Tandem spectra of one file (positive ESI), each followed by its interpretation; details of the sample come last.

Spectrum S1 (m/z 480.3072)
91.0554:89[C7H7+] 95.0868:103[C7H11+] 98.1027:96 107.0915:111 108.8838:110 111.0832:128 121.0998:134 123.1079:87 129.0921:91[C7H13O2+] 135.1172:249[C10H15+] 143.1512:88 152.1501:124 184.0750:87 187.0765:87[C12H11O2+] 235.1025:92 265.2520:104[C18H33O+] 308.2971:280[C20H38NO+] 339.2897:999[C21H39O3+] 339.4032:96 340.2931:289 341.2669:91[C20H37O4+] 341.3036:154[C21H41O3+]
Result: Best ion formula, uncertain: C23H47NO7P+. Class: Glycerophospholipids. Observed at 396 s.

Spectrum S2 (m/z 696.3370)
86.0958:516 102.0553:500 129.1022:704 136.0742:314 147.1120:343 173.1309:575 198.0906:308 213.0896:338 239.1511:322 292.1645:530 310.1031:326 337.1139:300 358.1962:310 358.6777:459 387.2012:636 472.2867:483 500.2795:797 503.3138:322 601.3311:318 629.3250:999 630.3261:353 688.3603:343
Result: Small ions: 147.1120 C6H15N2O2+, 102.0553 C4H8NO2+, 86.0958 C5H12N+. Observed at 198 s.

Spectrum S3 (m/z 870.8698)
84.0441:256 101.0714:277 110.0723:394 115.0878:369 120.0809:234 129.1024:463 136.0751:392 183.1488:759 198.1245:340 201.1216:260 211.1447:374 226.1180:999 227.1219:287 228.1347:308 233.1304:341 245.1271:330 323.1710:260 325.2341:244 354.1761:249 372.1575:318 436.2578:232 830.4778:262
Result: Small ions: 115.0878 C5H11N2O+, 101.0714 C4H9N2O+. Observed at 291 s.

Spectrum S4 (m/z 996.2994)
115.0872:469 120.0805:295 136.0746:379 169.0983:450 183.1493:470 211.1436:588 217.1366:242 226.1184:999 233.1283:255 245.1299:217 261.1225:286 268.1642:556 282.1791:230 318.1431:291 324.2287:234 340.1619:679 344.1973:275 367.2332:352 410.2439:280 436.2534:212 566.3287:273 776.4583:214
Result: Small ions: 115.0872 C5H11N2O+. Observed at 276 s.

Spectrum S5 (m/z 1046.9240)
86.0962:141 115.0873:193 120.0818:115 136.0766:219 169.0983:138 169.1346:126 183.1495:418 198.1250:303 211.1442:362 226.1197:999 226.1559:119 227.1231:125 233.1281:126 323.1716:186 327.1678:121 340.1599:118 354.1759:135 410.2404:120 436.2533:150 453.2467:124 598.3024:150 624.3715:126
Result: Small ions: 120.0818 C8H10N+, 115.0873 C5H11N2O+, 86.0962 C5H12N+. Observed at 297 s.

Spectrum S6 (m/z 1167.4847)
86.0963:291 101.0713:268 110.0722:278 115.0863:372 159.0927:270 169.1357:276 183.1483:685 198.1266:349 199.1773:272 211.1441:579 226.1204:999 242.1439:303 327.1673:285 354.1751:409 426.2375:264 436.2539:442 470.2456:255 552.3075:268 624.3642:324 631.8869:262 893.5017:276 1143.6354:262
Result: Small ions: 115.0863 C5H11N2O+, 101.0713 C4H9N2O+, 86.0963 C5H12N+. Observed at 302 s.

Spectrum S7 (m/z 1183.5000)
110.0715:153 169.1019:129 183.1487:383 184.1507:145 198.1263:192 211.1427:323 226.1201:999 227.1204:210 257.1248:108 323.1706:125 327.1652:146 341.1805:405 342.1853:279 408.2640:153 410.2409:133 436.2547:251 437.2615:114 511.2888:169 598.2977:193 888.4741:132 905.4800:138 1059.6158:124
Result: Small ions: 169.1019 C13H13+. Observed at 298 s.

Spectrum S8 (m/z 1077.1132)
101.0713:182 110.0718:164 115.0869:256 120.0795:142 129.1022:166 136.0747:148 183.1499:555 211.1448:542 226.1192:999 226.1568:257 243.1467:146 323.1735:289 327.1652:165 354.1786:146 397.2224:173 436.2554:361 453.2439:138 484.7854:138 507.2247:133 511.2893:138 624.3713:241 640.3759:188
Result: Small ions: 115.0869 C5H11N2O+, 101.0713 C4H9N2O+. Observed at 297 s.

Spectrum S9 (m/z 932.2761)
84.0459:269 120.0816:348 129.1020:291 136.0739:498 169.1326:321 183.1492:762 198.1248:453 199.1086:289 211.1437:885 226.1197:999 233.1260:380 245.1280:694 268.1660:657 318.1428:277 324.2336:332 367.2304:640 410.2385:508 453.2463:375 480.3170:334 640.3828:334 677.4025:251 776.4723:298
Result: Small ions: 120.0816 C8H10N+, 84.0459 C4H6NO+. Observed at 276 s.

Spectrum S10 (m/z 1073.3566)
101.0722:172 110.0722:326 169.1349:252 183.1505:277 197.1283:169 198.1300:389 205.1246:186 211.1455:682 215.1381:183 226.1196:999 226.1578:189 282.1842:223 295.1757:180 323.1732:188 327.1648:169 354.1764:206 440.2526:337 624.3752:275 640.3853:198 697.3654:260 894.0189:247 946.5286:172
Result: Small ions: 101.0722 C4H9N2O+. Observed at 305 s.

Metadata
Species: Homo sapiens
Acquired on: maXis
Material: breast milk
Method: RPLC positive mode, maXis impact HD
Data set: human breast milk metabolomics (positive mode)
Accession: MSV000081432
